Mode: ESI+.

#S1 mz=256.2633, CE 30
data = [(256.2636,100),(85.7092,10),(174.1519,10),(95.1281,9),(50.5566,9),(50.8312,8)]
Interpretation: Tentative composition C16H34NO+. Possibly formed in the source. Retention time: 21.2 min.

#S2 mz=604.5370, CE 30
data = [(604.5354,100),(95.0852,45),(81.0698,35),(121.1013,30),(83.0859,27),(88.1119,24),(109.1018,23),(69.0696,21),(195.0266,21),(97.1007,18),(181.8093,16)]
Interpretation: Tentative composition C39H71O4+. Retention time: 21.2 min.

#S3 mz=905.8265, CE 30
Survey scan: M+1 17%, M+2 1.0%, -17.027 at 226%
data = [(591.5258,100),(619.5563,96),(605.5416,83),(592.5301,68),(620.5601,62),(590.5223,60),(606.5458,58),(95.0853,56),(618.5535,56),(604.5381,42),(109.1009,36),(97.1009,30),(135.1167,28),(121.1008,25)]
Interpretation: The ion is C56H109N2O6+. Another ion of the same compound would help confirm this. Confidence 0.97. Retention time: 21.2 min.
Peak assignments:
  620.5601 C39H74NO4+
  606.5458 C38H72NO4+
  592.5301 C37H70NO4+
  135.1167 C10H15+
  121.1008 C9H13+
  109.1009 C8H13+
  97.1009 C7H13+
  95.0853 C7H11+

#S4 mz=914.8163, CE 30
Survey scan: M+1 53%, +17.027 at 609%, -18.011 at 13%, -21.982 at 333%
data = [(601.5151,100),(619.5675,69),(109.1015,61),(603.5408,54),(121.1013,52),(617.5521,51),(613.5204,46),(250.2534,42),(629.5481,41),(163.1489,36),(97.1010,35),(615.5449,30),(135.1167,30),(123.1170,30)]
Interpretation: The ion is C58H108NO6+. Retention time: 21.2 min.

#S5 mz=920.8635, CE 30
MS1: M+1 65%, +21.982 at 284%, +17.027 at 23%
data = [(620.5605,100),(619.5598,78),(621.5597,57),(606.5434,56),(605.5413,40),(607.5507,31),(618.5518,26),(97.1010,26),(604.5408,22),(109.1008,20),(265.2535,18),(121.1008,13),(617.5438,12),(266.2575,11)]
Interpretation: The ion is C58H114NO6+. Retention time: 21.2 min.

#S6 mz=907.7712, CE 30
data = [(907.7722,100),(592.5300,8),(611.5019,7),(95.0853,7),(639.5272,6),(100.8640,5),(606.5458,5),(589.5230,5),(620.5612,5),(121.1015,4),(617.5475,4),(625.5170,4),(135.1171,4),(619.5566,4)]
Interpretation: The ion is C57H104NaO6+. Another ion of the same compound would help confirm this. The spectrum may be mixed. Retention time: 21.2 min.

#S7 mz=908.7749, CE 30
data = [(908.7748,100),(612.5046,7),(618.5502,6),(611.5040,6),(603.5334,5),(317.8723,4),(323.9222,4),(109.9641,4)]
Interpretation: Tentative composition C57H104NaO6+. The selected precursor is its M+1 isotope peak. The spectrum may be mixed. Retention time: 21.2 min.

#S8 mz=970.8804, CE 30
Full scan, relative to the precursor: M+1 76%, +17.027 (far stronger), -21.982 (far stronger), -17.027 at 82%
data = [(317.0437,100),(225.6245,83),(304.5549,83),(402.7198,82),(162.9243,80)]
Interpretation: Tentative composition C62H116NO6+. Some main peaks are unassigned, so the spectrum may be mixed. Retention time: 21.2 min.

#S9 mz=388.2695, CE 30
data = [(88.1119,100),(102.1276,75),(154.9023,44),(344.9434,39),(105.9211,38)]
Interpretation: Tentative composition C20H38NO6+. A better scan would help confirm this. Confidence 0.77. Retention time: 21.3 min.
Peak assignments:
  102.1276 C6H16N+
  88.1119 C5H14N+

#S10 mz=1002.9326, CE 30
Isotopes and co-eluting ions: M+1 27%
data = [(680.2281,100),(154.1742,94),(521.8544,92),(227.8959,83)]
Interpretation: Tentative composition C64H122NO6+. The selected precursor is its M+2 isotope peak. Retention time: 21.3 min.

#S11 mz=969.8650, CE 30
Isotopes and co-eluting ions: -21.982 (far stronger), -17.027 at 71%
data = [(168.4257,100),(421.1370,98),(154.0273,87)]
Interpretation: Tentative composition C62H114NO6+. The selected precursor is its M+1 isotope peak. Retention time: 21.3 min.

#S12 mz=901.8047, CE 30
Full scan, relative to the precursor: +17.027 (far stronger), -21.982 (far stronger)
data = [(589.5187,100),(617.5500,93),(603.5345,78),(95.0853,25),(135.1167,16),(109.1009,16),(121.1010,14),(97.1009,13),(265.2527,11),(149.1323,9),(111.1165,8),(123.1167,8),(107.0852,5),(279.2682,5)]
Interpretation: Tentative composition C57H106NO6+. Retention time: 21.3 min.

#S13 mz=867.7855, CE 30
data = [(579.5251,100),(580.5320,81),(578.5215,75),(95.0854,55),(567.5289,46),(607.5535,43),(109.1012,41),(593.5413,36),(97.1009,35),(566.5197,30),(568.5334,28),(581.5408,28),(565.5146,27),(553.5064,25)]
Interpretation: Small ions: 109.1012 C8H13+, 97.1009 C7H13+, 95.0854 C7H11+. No formula scored well. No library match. Retention time: 21.3 min.

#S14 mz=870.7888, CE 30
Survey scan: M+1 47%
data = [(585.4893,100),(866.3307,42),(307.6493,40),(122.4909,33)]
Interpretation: Tentative composition C54H105NNaO5+. Another ion of the same compound would help confirm this. Retention time: 21.3 min.

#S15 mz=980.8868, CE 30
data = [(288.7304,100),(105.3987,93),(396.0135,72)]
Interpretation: Tentative composition C60H118NO8+. A better scan would help confirm this. Some main peaks are unassigned, so the spectrum may be mixed. Retention time: 21.3 min.

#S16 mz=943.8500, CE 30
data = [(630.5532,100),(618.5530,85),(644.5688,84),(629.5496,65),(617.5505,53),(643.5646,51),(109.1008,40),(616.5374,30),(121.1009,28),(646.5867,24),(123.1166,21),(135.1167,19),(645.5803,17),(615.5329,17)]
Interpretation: Tentative composition C60H112NO6+. The selected precursor is its M+1 isotope peak. Confidence 0.76. Retention time: 21.3 min.

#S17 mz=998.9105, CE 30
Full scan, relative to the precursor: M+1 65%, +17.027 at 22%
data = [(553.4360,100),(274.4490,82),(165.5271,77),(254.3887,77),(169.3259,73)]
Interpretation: Tentative composition C64H120NO6+. A better scan would help confirm this. Some main peaks are unassigned, so the spectrum may be mixed. Retention time: 21.3 min.

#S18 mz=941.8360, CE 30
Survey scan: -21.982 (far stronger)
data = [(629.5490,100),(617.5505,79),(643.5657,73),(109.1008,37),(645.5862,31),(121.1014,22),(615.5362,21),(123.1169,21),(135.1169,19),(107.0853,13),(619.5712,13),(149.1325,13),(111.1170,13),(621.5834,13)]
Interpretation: Tentative composition C60H110NO6+. Retention time: 21.3 min.

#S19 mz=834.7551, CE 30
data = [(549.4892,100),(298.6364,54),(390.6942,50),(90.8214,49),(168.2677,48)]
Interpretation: The ion is C52H100NO6+. A better scan would help confirm this. Some main peaks are unassigned, so the spectrum may be mixed. Retention time: 21.3 min.

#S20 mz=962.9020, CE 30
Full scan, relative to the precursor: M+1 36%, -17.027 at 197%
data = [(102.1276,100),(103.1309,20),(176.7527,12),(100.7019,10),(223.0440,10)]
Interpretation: Tentative composition C61H118NO6+. The selected precursor is its M+2 isotope peak. Confidence 0.71. Retention time: 21.3 min.

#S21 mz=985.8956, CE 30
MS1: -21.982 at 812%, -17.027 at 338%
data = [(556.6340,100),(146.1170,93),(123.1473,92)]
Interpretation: Tentative composition C63H118NO6+. The selected precursor is its M+1 isotope peak. Retention time: 21.3 min.

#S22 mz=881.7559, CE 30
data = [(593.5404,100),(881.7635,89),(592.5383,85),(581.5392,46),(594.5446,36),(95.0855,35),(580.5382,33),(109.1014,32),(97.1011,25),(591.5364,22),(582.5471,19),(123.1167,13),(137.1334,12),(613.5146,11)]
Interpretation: Small ions: 123.1167 C9H15+, 109.1014 C8H13+, 97.1011 C7H13+, 95.0855 C7H11+. No formula scored well. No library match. The spectrum may be mixed. Retention time: 21.3 min.

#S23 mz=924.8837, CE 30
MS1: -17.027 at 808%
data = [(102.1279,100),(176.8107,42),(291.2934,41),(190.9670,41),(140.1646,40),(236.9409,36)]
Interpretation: Tentative composition C58H116NO6+. The selected precursor is its M+2 isotope peak. Retention time: 21.3 min.

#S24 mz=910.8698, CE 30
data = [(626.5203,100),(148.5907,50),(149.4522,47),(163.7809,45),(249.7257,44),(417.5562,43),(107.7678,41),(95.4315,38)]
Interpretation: Tentative composition C57H114NO6+. The selected precursor is its M+2 isotope peak. The spectrum may be mixed. Retention time: 21.3 min.

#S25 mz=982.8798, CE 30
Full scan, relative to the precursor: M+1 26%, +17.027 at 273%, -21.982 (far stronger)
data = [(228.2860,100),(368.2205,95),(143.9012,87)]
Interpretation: Tentative composition C63H116NO6+. Some main peaks are unassigned, so the spectrum may be mixed. Retention time: 21.3 min.

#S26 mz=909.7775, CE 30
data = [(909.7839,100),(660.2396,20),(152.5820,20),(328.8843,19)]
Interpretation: Tentative composition C57H104NaO6+. The selected precursor is its M+2 isotope peak. Retention time: 21.3 min.

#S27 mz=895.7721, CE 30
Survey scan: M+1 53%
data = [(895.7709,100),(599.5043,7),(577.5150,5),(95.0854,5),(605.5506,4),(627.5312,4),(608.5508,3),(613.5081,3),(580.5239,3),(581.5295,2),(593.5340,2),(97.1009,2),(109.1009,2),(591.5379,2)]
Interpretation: The ion is C56H104NaO6+. Retention time: 21.3 min.

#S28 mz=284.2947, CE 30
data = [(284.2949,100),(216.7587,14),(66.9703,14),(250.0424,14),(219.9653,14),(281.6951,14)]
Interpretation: The ion is C18H38NO+. A better scan would help confirm this. Retention time: 21.3 min.

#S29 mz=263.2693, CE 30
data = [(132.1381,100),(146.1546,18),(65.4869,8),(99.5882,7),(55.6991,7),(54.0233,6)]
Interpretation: Tentative composition C14H35N2O2+. A better scan would help confirm this. Confidence 0.79. Retention time: 21.3 min.
Peak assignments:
  146.1546 C8H20NO+ (C6H15NO lost)
  132.1381 C7H18NO+ (C7H17NO lost)

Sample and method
Source: Caenorhabditis elegans
Mass spectrometer: Thermo Orbitrap ID-X Tribrid
Run details: material: whole worms (day 1 adults); genotype: osm-8(dr170) ptr-23(dr180) double mutant; medium: NGM plates with OP50, 51 mM NaCl; method: positive mode lipidomics, C18; time: day 1 adult; sample source: C.Elegans tissue
Study: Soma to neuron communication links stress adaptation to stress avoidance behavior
